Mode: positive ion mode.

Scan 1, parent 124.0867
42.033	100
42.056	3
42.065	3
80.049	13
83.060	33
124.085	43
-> Composition C6H10N3+; not identified further. A better scan would help confirm this. (p = 0.98). Retention 1010 s.

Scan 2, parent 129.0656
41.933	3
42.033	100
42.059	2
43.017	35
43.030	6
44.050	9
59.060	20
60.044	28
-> Assigned ions: 43.017 C2H3O+, 42.033 C2H4N+. Best ion formula, uncertain: C5H9N2O2+. (p = 0.51). Retention 1025 s.
Possible structures (probability): CC(=O)NCC(N)C(=O)O as [M+H-H2O]+ (9%) | N-(2-oxoazetidin-3-yl)acetamide, CC(=O)NC1CNC1=O as [M+H]+ (4%) | something else (87%)

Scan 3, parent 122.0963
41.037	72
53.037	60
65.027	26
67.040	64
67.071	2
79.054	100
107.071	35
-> Composition C8H12N+; not identified further. A better scan would help confirm this. Retention 1031 s.

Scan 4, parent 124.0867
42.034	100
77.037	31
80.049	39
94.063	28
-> Assigned ions: 80.049 C5H6N+, 42.034 C2H4N+. C6H10N3+; most likely C6H9N3 as [M+H]+. No structure assigned. (p = 0.78). Retention 1016 s.

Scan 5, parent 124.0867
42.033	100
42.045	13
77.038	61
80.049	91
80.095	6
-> Fragment formulas: 80.049 C5H6N+, 42.033 C2H4N+. C6H10N3+; most likely C6H9N3 as [M+H]+. No structure assigned. (p = 0.83). Retention 1010 s.
Possible structures for C6H9N3 [M+H]+ (probability): 3a,4,7,7a-tetrahydro-3H-imidazo[4,5-c]pyridine, C1=NCC2NC=NC2C1 (6%) | 2,3,3a,7a-tetrahydro-1H-pyrazolo[4,3-b]pyridine, C1=CC2NNCC2N=C1 (4%) | 4-methylpyridine-2,3-diamine, Cc1ccnc(N)c1N (4%) | something else (86%)

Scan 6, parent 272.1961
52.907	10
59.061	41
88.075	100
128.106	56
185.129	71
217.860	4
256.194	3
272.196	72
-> Best ion formula, uncertain: C13H26N3O3+. A better scan would help confirm this. (p = 0.69). Retention 1009 s.

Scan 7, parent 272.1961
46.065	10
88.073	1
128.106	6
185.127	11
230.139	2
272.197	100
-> Best ion formula, uncertain: C13H26N3O3+. A better scan would help confirm this. (p = 0.73). Retention 1035 s.

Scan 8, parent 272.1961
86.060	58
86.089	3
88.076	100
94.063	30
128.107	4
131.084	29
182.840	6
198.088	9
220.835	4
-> C13H26N3O3+; most likely C13H25N3O3 as [M+H]+. No structure assigned. A better scan would help confirm this. (p = 0.72). Retention 1035 s.

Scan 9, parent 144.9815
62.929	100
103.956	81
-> Best ion formula, uncertain: C2H7ClO3P+. A better scan would help confirm this. Some main peaks are unassigned, so the spectrum may be mixed. Retention 1008 s.

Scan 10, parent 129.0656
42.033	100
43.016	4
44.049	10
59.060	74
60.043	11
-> Composition C5H9N2O2+; not identified further. A better scan would help confirm this. Retention 1034 s.

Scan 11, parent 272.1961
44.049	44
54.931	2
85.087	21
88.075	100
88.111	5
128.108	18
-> Best ion formula, uncertain: C13H26N3O3+. A better scan would help confirm this. (p = 0.69). Retention 1009 s.

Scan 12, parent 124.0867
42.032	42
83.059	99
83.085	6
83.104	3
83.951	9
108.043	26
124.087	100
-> Best ion formula, uncertain: C6H10N3+. Retention 1024 s.

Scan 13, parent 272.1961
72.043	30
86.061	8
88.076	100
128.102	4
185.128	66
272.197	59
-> Best ion formula, uncertain: C13H26N3O3+. A better scan would help confirm this. (p = 0.68). Retention 1020 s.

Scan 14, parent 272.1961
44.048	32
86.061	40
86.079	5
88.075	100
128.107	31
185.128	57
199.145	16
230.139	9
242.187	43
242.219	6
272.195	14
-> C13H26N3O3+; most likely C13H25N3O3 as [M+H]+. No structure assigned. A better scan would help confirm this. (p = 0.73). Retention 1035 s.

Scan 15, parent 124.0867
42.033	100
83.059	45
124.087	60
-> Composition C6H10N3+; not identified further. Likely class: Organonitrogen compounds. A better scan would help confirm this. (p = 0.98). Retention 1020 s.

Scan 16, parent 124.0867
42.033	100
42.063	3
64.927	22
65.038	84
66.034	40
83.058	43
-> Composition C6H10N3+; not identified further. A better scan would help confirm this. Retention 1020 s.

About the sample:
Organism: Aspergillus section Flavi
Acquired on: Agilent Quadrupole Time-of-Flight LC/MS
Preparation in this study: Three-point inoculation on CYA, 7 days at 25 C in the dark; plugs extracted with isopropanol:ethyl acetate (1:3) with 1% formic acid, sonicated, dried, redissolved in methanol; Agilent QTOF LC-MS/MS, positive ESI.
Sample metadata: time: 7 days; extract: isopropanol:ethyl acetate (1:3) with 1% formic acid; medium: Czapek yeast agar (CYA); material: agar culture plugs
Study: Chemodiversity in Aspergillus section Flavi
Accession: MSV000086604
